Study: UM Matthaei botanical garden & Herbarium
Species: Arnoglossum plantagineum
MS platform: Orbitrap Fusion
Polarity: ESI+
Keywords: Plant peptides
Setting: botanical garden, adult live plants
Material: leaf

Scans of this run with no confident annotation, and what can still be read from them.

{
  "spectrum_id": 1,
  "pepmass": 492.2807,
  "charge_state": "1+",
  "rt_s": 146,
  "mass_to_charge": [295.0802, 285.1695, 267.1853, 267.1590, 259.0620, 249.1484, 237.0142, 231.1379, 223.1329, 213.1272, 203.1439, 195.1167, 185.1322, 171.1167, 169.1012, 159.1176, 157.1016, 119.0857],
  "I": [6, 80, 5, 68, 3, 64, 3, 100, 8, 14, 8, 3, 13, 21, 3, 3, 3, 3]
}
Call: Ion formula probably C23H42NO10+. (p = 0.51).
Annotated peaks: 285.1695: C15H25O5+; 267.1590: C15H23O4+; 249.1484: C15H21O3+; 231.1379: C15H19O2+; 223.1329: C13H19O3+; 213.1272: C15H17O+; 203.1439: C14H19O+; 185.1322: C14H17+; 171.1167: C13H15+

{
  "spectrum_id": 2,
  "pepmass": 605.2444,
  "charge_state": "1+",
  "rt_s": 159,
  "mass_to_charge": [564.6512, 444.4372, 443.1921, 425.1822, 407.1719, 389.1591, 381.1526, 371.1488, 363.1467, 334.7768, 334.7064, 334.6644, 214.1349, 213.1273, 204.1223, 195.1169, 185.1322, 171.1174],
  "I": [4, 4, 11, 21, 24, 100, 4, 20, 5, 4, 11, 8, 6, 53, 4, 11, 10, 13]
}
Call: Precursor loses C6H10O5 to 443.1921, C6H12O6 to 425.1822. Low-mass fragments fit 171.1174 C13H15+.

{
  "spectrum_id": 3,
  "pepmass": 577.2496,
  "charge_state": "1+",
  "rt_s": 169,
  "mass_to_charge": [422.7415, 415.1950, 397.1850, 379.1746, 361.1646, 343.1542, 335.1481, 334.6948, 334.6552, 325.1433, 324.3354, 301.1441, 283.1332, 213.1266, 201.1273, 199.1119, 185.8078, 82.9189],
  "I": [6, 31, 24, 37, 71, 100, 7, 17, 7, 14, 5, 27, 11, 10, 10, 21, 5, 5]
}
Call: Ion C26H41O14+, likely [M+H]+ of C26H40O14; structure open. Some main peaks are unassigned, so the spectrum may be mixed.

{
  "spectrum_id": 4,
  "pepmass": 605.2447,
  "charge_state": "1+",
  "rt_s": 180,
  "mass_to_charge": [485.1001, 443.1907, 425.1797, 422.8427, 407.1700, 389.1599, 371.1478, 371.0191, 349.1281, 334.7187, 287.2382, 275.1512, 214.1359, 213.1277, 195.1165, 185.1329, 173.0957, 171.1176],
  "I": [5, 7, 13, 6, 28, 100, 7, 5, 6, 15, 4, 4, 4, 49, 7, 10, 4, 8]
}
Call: Precursor loses C6H12O6 to 425.1797. Low-mass fragments fit 171.1176 C13H15+.

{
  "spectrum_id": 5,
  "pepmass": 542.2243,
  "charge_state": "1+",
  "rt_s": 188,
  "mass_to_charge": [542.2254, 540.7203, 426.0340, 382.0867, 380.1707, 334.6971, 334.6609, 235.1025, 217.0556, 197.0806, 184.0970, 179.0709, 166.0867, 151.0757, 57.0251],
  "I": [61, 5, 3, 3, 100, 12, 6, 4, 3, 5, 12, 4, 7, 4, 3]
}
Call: Precursor loses C6H10O5 to 380.1707. Ranked ion formulas (unconfirmed): C25H36NO12+, score 0.39.

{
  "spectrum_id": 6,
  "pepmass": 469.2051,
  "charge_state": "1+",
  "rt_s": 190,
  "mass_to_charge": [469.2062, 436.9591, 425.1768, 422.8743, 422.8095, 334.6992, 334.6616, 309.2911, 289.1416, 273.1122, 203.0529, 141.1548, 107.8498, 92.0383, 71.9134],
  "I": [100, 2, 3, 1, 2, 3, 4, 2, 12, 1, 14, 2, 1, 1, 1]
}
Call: Ion C21H34NaO10+, likely [M+Na]+ of C21H34O10; structure open. This scan alone may not settle the call. (p = 0.87).
Ranked candidates for C21H34O10 [M+Na]+: CC(=CCC(COC1OC(CO)C(O)C(O)C1O)C(C)C(=O)O)CC1CC(C)C(=O)O1 10%; none of these 90%
Annotated peaks: 469.2062: C21H34NaO10+ precursor; 425.1768: C19H30NaO9+; 289.1416: C15H22NaO4+; 203.0529: C6H12NaO6+

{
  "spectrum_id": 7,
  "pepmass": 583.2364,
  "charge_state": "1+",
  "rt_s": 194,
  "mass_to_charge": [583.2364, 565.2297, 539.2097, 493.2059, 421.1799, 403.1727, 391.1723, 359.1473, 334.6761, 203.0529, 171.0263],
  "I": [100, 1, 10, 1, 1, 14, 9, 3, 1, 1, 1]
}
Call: Ion formula probably C26H40NaO13+. (p = 0.77).
Annotated peaks: 583.2364: C26H40NaO13+ precursor; 539.2097: C24H36NaO12+; 403.1727: C20H28NaO7+; 391.1723: C19H28NaO7+; 359.1473: C18H24NaO6+; 203.0529: C6H12NaO6+; 171.0263: C5H8NaO5+

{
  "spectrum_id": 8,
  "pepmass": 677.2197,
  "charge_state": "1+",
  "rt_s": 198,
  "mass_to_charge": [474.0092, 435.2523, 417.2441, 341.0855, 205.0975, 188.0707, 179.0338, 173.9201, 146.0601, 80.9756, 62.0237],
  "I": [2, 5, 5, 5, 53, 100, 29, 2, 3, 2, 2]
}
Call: Ranked ion formulas (unconfirmed): C31H37N2O15+, score 0.28.

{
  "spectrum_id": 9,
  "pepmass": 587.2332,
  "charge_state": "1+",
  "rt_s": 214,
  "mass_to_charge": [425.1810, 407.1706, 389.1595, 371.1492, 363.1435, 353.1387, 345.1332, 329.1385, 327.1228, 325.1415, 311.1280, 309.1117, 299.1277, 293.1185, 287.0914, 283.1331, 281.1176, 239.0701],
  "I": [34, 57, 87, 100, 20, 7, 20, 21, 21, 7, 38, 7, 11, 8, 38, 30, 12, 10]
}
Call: Ion C27H39O14+, likely [M+H]+ of C27H38O14; structure open. (p = 0.85).
Annotated peaks: 425.1810: C21H29O9+; 407.1706: C21H27O8+; 389.1595: C21H25O7+; 363.1435: C19H23O7+; 345.1332: C19H21O6+; 329.1385: C19H21O5+; 311.1280: C19H19O4+; 309.1117: C19H17O4+; 299.1277: C18H19O4+; 293.1185: C19H17O3+; 287.0914: C16H15O5+; 283.1331: C18H19O3+; 281.1176: C18H17O3+; 239.0701: C15H11O3+

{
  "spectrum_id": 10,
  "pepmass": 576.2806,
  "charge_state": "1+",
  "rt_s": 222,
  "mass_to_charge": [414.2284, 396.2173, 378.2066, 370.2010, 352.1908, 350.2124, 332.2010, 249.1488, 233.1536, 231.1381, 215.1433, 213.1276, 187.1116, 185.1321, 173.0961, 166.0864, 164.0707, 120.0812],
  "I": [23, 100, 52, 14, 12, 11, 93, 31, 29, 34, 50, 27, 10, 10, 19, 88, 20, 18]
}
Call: Ion formula probably C30H42NO10+. (p = 0.84).
Annotated peaks: 414.2284: C24H32NO5+; 396.2173: C24H30NO4+; 378.2066: C24H28NO3+; 370.2010: C22H28NO4+; 352.1908: C22H26NO3+; 350.2124: C23H28NO2+; 332.2010: C23H26NO+; 249.1488: C15H21O3+; 233.1536: C15H21O2+; 231.1381: C15H19O2+; 215.1433: C15H19O+; 213.1276: C15H17O+; 187.1116: C13H15O+; 185.1321: C14H17+; 173.0961: C12H13O+; 166.0864: C9H12NO2+; 164.0707: C9H10NO2+; 120.0812: C8H10N+

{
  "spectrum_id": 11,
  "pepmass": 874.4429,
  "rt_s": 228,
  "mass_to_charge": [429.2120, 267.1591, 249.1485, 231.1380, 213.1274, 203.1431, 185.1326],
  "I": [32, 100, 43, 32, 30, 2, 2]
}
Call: Ion formula probably C42H68NO18+. This ion alone may not settle the call. (p = 0.83).
Annotated peaks: 429.2120: C21H33O9+; 267.1591: C15H23O4+; 249.1485: C15H21O3+; 231.1380: C15H19O2+; 213.1274: C15H17O+

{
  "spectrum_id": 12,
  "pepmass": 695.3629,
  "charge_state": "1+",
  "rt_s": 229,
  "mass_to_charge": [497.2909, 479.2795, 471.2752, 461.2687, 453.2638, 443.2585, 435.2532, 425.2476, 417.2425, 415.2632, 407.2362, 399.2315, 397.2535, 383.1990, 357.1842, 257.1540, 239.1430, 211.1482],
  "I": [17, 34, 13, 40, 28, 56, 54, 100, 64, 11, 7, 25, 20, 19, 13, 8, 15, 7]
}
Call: Ranked ion formulas (unconfirmed): C40H57O6P2+, score 0.11.

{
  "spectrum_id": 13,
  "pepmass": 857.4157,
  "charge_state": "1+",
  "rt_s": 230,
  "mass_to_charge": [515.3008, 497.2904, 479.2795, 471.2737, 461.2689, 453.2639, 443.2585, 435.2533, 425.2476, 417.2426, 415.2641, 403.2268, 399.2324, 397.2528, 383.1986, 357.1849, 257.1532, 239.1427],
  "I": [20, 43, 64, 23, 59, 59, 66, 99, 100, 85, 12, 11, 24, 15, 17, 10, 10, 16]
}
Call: Ion C42H65O18+, likely [M+H]+ of C42H64O18; structure open. (p = 0.82).
Annotated peaks: 515.3008: C30H43O7+; 497.2904: C30H41O6+; 479.2795: C30H39O5+; 471.2737: C28H39O6+; 461.2689: C30H37O4+; 453.2639: C28H37O5+; 443.2585: C30H35O3+; 435.2533: C28H35O4+; 425.2476: C30H33O2+; 417.2426: C28H33O3+; 415.2641: C29H35O2+; 403.2268: C27H31O3+; 399.2324: C28H31O2+; 397.2528: C29H33O+; 357.1849: C25H25O2+; 257.1532: C17H21O2+; 239.1427: C17H19O+

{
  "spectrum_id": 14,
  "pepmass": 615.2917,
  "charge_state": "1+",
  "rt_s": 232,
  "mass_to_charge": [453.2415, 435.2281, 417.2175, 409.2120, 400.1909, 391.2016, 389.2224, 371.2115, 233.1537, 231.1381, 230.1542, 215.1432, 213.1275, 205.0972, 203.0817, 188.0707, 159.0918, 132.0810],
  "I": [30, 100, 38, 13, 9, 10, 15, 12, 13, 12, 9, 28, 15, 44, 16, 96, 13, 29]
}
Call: Precursor loses C6H10O5 to 453.2415, C6H12O6 to 435.2281. Low-mass fragments fit 159.0918 C10H11N2+, 132.0810 C9H10N+. Ranked ion formulas (unconfirmed): C32H43N2O10+, score 0.31.

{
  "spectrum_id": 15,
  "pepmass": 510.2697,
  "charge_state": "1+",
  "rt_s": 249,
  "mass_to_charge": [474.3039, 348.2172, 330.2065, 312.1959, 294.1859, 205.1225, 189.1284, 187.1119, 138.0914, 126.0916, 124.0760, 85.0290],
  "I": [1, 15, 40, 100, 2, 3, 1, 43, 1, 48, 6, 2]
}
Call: Ion C26H40NO9+, likely [M+H]+ of C26H39NO9; structure open. (p = 0.73).
Annotated peaks: 348.2172: C20H30NO4+; 330.2065: C20H28NO3+; 312.1959: C20H26NO2+; 187.1119: C13H15O+; 126.0916: C7H12NO+; 124.0760: C7H10NO+

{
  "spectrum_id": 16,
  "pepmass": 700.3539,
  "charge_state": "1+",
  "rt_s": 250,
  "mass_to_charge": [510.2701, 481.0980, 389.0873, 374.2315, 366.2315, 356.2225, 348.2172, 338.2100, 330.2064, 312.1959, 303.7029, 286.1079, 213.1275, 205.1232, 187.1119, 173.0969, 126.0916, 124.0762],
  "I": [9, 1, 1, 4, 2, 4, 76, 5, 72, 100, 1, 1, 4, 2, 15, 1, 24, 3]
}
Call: Ranked ion formulas (unconfirmed): C34H54NO14+, score 0.60. Under C34H54NO14+: main product ions: 510.2701 C26H40NO9+, 348.2172 C20H30NO4+, 330.2064 C20H28NO3+, 312.1959 C20H26NO2+, 213.1275 C15H17O+, 187.1119 C13H15O+.

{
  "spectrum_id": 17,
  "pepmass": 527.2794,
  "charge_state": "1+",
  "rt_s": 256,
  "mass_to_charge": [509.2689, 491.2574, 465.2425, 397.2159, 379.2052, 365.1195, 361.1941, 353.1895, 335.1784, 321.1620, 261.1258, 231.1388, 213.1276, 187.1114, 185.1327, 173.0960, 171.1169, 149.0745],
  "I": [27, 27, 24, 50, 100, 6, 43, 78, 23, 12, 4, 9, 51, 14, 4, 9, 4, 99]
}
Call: Precursor loses H2O to 509.2689, 2 H2O to 491.2574. Ranked ion formulas (unconfirmed): C26H43N2O7S+, score 0.50.

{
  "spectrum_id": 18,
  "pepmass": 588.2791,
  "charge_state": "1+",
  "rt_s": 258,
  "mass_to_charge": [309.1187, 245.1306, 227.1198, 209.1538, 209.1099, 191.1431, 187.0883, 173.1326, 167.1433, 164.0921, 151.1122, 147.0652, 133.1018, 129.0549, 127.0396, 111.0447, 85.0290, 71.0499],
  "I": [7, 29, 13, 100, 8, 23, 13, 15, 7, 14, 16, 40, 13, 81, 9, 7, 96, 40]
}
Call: Ion formula probably C31H42NO10+. (p = 0.60).
Annotated peaks: 309.1187: C12H21O9+; 209.1538: C13H21O2+; 191.1431: C13H19O+; 173.1326: C13H17+; 167.1433: C11H19O+; 164.0921: C6H14NO4+; 151.1122: C10H15O+; 147.0652: C6H11O4+; 133.1018: C10H13+; 129.0549: C6H9O3+; 127.0396: C6H7O3+; 111.0447: C6H7O2+; 85.0290: C4H5O2+; 71.0499: C4H7O+

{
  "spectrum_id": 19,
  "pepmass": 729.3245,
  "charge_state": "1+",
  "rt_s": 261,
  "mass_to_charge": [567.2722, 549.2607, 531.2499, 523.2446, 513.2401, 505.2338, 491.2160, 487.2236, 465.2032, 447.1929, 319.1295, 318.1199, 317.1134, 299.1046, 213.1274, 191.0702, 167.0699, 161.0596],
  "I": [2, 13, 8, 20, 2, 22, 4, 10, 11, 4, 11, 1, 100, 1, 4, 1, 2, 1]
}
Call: Ion formula probably C37H49N2O13+. This scan alone may not settle the call. (p = 0.71).
Annotated peaks: 549.2607: C31H37N2O7+; 531.2499: C31H35N2O6+; 523.2446: C29H35N2O7+; 505.2338: C29H33N2O6+; 487.2236: C29H31N2O5+; 465.2032: C26H29N2O6+; 447.1929: C26H27N2O5+; 319.1295: C16H19N2O5+; 317.1134: C16H17N2O5+

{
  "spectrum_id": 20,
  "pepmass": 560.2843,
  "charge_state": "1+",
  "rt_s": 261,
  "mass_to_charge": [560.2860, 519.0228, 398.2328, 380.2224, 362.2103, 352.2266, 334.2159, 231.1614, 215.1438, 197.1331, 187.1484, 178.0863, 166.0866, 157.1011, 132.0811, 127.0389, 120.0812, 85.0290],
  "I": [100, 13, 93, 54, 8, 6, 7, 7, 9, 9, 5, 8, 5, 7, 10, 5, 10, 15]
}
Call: Ion formula probably C30H42NO9+. (p = 0.51).
Annotated peaks: 560.2860: C30H42NO9+ precursor; 398.2328: C24H32NO4+; 380.2224: C24H30NO3+; 362.2103: C24H28NO2+; 352.2266: C23H30NO2+; 334.2159: C23H28NO+; 215.1438: C15H19O+; 197.1331: C15H17+; 187.1484: C14H19+; 178.0863: C10H12NO2+; 166.0866: C9H12NO2+; 157.1011: C12H13+; 132.0811: C9H10N+; 127.0389: C6H7O3+; 120.0812: C8H10N+; 85.0290: C4H5O2+

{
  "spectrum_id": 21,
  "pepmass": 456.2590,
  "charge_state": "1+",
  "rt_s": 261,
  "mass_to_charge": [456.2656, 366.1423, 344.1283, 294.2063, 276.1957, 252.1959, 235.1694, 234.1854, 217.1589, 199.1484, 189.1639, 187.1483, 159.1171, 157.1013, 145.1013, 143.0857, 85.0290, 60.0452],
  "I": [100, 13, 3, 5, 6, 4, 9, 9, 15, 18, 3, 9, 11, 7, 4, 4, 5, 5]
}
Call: Precursor loses C6H10O5 to 294.2063, C6H12O6 to 276.1957. Low-mass fragments fit 159.1171 C12H15+, 157.1013 C12H13+, 145.1013 C11H13+, 143.0857 C11H11+, 85.0290 C4H5O2+, 60.0452 C2H6NO+.

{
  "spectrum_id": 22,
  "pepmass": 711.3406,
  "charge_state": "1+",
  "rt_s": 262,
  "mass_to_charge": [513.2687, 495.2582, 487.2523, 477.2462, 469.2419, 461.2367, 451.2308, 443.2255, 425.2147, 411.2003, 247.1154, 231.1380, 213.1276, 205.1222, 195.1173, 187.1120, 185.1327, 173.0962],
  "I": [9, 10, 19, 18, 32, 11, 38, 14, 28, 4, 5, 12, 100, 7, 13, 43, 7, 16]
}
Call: Ranked ion formulas (unconfirmed): C36H55O12S+, score 0.19.

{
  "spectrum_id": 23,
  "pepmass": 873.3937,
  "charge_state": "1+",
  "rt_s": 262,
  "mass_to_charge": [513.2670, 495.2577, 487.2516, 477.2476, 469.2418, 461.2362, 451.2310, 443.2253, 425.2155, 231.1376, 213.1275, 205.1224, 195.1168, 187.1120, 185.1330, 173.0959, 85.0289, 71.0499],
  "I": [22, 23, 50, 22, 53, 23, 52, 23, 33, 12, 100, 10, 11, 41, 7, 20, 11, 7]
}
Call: Ion formula probably C38H65O22+. This ion alone may not settle the call. (p = 0.71).
Annotated peaks: 495.2577: C26H39O9+; 477.2476: C26H37O8+; 469.2418: C24H37O9+; 461.2362: C22H37O10+; 451.2310: C24H35O8+; 425.2155: C22H33O8+; 231.1376: C15H19O2+; 213.1275: C15H17O+; 205.1224: C13H17O2+; 195.1168: C15H15+; 187.1120: C13H15O+; 185.1330: C14H17+; 173.0959: C12H13O+; 85.0289: C4H5O2+; 71.0499: C4H7O+

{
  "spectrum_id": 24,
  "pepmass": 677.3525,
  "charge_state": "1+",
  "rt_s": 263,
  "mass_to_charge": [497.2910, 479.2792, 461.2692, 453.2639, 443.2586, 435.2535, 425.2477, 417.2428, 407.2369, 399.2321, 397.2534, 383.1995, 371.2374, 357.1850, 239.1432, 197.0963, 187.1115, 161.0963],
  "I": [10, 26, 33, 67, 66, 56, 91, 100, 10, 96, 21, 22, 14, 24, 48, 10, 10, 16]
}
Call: Ion formula probably C36H53O12+. This ion alone may not settle the call. Some main peaks are unassigned, so the spectrum may be mixed.

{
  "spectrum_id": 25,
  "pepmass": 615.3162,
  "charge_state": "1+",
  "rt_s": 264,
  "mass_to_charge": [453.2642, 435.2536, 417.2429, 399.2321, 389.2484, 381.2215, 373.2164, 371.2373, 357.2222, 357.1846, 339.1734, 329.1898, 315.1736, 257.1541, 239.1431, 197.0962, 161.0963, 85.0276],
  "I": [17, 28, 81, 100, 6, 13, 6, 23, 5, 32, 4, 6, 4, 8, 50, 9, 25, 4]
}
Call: Ion formula probably C34H47O10+. (p = 0.81).
Annotated peaks: 453.2642: C28H37O5+; 435.2536: C28H35O4+; 417.2429: C28H33O3+; 389.2484: C27H33O2+; 373.2164: C26H29O2+; 371.2373: C27H31O+; 357.2222: C26H29O+; 329.1898: C24H25O+; 257.1541: C17H21O2+; 239.1431: C17H19O+; 197.0962: C14H13O+; 161.0963: C11H13O+
